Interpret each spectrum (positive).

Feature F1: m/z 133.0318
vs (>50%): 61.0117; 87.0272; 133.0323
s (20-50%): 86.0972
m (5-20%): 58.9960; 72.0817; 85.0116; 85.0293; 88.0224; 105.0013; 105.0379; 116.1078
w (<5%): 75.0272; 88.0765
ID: By mass alone: 85.0293 C4H5O2+. It comes off at 8.6 min.

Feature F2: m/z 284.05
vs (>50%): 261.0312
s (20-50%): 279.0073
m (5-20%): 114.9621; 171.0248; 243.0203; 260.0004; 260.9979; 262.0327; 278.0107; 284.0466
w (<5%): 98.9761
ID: Reads as metal adduct ion. It comes off at 9.3 min.

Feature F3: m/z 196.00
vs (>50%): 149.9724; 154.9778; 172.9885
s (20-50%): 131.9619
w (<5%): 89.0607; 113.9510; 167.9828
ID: Reads as inorganic or metal-containing ion. It comes off at 9.9 min.

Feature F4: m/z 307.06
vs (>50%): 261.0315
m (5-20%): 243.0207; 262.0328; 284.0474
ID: No annotation. It comes off at 9.2 min.

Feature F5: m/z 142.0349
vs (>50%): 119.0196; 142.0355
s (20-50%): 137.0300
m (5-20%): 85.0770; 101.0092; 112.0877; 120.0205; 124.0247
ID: Probably not a sample metabolite as such: magnesium adduct ion, MgC4H8NO3+. It comes off at 8.7 min.

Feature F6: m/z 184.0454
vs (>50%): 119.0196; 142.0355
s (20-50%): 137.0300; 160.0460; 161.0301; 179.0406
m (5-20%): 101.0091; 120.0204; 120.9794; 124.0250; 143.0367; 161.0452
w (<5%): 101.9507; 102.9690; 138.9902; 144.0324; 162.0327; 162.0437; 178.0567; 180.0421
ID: Probably not a sample metabolite as such: magnesium adduct ion, MgC6H10NO4+. It comes off at 9.2 min.

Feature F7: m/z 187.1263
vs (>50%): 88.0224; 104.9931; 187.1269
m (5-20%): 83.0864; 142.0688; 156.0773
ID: By mass alone: 83.0864 C6H11+. It comes off at 8.4 min.

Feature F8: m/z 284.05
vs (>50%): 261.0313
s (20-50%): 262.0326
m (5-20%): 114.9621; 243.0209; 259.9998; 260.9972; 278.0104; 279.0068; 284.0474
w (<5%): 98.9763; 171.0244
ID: Reads as metal adduct ion. It comes off at 9.0 min.

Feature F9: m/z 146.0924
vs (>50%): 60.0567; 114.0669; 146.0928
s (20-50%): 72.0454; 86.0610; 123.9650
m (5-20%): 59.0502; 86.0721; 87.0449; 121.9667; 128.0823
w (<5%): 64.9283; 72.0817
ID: By mass alone: 128.0823 C5H10N3O+, 114.0669 C4H8N3O+, 87.0449 C4H7O2+, 86.0610 C4H8NO+. It comes off at 8.4 min.

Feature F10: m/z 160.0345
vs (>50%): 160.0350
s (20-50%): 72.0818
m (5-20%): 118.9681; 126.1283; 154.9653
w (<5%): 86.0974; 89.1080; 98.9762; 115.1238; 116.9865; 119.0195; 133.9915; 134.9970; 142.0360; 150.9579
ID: No annotation. It comes off at 8.6 min.

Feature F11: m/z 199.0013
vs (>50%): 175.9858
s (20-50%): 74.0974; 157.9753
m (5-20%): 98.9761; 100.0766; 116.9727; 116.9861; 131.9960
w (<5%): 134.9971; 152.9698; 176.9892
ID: Reads as metal adduct ion. It comes off at 8.4 min.

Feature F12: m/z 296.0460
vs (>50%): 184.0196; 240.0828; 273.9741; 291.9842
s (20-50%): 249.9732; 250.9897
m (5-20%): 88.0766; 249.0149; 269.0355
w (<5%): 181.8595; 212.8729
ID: By mass alone: 88.0766 C4H10NO+. It comes off at 9.8 min.

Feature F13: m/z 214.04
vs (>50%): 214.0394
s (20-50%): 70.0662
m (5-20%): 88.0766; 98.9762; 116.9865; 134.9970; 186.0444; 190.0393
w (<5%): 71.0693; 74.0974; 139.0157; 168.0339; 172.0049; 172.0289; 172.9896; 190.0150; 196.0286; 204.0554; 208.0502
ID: By mass alone: 88.0766 C4H10NO+, 74.0974 C4H12N+. It comes off at 8.6 min.

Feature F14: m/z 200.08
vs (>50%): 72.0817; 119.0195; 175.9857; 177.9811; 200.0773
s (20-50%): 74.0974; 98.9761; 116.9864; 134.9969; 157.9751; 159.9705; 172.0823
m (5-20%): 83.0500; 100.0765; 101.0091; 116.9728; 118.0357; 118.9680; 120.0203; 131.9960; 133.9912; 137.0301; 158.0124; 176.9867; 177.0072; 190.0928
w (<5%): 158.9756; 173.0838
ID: By mass alone: 83.0500 C5H7O+. It comes off at 8.8 min.

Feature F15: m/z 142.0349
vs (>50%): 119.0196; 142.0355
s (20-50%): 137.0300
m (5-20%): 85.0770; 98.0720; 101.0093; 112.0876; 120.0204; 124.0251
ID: Unknown. It comes off at 9.4 min.

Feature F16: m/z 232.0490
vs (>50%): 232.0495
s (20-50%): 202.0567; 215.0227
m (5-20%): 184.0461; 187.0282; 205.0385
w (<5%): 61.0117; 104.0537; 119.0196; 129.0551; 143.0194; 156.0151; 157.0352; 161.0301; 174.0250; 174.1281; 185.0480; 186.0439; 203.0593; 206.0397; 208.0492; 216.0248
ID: Unknown. It comes off at 8.4 min.

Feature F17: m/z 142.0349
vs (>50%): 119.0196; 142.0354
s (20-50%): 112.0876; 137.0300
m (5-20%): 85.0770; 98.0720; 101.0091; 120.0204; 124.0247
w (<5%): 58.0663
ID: Unassigned. It comes off at 9.9 min.

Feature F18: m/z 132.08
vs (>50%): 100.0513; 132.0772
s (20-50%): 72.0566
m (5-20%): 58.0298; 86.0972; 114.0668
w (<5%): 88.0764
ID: Unassigned. It comes off at 8.9 min.

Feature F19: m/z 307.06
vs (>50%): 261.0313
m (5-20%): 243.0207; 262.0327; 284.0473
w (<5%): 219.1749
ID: No annotation. It comes off at 9.9 min.

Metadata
Acquired on: Q Exactive
Preparation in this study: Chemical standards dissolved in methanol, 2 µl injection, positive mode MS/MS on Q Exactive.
Run details: material: chemical standards of root exudate compounds; method: positive mode MS/MS, Q Exactive, 2 µl injection; run type: standard; extract: methanol
Project: Library of exudate compounds
